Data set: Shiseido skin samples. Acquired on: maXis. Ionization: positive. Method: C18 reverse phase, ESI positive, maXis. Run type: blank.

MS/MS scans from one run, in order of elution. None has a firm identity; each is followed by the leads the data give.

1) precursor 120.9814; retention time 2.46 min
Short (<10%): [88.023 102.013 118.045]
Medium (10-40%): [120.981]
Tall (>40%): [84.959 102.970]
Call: Reads as inorganic or metal-containing ion. A better scan would help confirm this.

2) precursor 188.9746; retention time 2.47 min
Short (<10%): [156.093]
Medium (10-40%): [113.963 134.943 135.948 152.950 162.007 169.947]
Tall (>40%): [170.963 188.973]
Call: Reads as inorganic or metal-containing ion.

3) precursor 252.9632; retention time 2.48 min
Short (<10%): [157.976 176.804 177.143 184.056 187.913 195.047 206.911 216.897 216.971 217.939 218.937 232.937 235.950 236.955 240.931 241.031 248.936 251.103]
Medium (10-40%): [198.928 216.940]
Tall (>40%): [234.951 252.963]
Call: Reads as inorganic or metal-containing ion.

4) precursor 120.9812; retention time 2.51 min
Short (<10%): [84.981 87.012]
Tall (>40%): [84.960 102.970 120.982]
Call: Reads as inorganic or metal-containing ion. A better scan would help confirm this.

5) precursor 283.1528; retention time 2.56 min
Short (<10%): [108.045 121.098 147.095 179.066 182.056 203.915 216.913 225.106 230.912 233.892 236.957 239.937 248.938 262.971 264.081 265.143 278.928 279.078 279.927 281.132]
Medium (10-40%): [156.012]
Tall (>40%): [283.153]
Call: Precursor loses H2O to 265.143, C6H10O5 to 121.098.

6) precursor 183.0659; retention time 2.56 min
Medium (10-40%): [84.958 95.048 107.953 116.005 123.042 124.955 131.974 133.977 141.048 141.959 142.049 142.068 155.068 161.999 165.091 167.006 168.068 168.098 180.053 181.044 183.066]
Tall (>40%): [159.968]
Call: Ion formula probably C9H11O4+. Some main peaks are unassigned, so the spectrum may be mixed.

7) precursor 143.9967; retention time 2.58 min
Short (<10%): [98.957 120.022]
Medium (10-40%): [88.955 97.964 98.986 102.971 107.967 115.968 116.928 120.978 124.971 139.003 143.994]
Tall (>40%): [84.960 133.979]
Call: Reads as inorganic or metal-containing ion.

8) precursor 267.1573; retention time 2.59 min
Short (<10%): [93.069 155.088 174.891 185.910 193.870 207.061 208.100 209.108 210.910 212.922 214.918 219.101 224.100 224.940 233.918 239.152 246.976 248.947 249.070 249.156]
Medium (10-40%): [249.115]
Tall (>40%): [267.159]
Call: Ion formula probably C13H24NaO4+. A better scan would help confirm this.

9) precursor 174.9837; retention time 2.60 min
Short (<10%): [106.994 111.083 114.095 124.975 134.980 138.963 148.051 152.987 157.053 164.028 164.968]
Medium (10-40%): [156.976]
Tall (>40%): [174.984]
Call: Reads as inorganic or metal-containing ion. A better scan would help confirm this.

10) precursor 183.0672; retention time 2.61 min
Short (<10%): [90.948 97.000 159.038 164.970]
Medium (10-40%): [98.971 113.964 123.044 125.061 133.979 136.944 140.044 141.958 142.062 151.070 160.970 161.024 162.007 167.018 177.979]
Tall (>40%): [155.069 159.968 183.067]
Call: Ion formula probably C9H11O4+.

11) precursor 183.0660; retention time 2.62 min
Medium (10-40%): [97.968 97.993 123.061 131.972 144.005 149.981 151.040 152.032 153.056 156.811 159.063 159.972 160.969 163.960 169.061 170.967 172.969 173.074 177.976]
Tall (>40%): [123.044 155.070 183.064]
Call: Ion C9H11O4+, likely [M+H]+ of C9H10O4; structure open.

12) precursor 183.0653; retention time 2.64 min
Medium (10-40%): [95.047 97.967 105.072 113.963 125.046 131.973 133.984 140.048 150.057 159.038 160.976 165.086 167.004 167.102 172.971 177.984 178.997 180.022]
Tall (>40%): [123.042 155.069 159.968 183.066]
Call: [M+H]+ of C9H10O4; a weak lead is Syringaldehyde, COc1cc(C=O)cc(OC)c1O or something close to it.

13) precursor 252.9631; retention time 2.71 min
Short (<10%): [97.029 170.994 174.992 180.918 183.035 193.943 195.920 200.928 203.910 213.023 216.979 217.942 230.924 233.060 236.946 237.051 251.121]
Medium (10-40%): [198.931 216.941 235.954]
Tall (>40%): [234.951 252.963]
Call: Reads as inorganic or metal-containing ion.

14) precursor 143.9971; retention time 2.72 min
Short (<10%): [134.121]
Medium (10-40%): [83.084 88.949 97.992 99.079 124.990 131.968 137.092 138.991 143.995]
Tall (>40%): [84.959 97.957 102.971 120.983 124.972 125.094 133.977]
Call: Reads as inorganic or metal-containing ion.

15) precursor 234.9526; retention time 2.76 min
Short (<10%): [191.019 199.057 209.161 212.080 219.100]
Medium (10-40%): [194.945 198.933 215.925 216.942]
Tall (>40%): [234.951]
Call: Precursor loses H2O to 216.942, 2 H2O to 198.933.

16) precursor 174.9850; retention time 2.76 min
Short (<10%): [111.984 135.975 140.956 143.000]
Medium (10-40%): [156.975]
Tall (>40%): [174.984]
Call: Reads as inorganic or metal-containing ion. A better scan would help confirm this.

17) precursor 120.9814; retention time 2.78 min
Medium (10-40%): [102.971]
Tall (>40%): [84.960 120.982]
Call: Reads as inorganic or metal-containing ion. A better scan would help confirm this.

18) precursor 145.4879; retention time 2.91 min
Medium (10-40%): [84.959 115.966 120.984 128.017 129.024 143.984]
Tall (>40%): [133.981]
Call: Reads as inorganic or metal-containing ion. A better scan would help confirm this.

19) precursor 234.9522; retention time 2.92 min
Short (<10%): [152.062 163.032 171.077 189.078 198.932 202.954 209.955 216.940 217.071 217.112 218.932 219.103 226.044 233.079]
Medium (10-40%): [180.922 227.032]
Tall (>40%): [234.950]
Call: Precursor loses H2O to 216.940, 2 H2O to 198.932, 3 H2O to 180.922.

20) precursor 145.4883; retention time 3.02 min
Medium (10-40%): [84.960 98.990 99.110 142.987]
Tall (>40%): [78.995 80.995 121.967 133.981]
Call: Reads as inorganic or metal-containing ion. A better scan would help confirm this.

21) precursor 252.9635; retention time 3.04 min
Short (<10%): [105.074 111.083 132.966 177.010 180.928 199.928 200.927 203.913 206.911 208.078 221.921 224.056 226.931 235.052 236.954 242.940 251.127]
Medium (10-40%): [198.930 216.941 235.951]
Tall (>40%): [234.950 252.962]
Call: Reads as inorganic or metal-containing ion.

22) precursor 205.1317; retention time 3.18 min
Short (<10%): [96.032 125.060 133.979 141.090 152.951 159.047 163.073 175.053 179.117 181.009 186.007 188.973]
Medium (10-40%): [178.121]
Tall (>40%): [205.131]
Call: Composition C10H18N2NaO+; not identified further. A better scan would help confirm this.
